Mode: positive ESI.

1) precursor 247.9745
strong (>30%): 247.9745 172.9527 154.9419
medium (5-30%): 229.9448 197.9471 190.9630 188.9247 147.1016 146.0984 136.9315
Reads as inorganic or metal-containing ion. Retention 17 s.

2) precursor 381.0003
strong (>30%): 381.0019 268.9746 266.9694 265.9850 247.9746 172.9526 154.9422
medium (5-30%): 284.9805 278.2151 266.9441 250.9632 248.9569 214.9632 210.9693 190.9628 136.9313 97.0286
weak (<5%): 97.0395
Reads as inorganic or metal-containing ion. Retention 18 s.

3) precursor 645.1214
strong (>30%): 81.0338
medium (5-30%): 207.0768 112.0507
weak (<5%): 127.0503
Ion formula probably C20H31N4O16P2+. Retention 21 s.
Ranked candidates for C20H30N4O16P2 [M+H]+: thymidine 5'-monophosphate dimer, CC12C(=O)NC(=O)N(C3CC(O)C(COP(=O)(O)O)O3)C1C1N(C3CC(O)C(COP(=O)(O)O)O3)C(=O)NC(=O)C12C: 28%; not listed: 72%

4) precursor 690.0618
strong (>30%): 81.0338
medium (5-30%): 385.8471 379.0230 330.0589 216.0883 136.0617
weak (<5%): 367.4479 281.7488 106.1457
No confident formula. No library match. Retention 22 s.

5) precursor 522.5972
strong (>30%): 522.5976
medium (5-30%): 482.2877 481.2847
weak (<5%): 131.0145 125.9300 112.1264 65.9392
Ion formula probably C36H76N+. Retention 550 s.

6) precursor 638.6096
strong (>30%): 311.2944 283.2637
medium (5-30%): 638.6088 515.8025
Ion formula probably C40H80NO4+. Retention 558 s.

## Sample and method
MS platform: Q Exactive
Preparation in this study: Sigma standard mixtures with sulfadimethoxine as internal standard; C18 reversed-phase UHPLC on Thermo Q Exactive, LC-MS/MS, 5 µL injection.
Sample metadata: method: C18 reversed-phase UHPLC, Q Exactive, LC-MS/MS; material: Sigma chemical standard mixture; run type: standard
Dataset: ONR - Primary - Standards
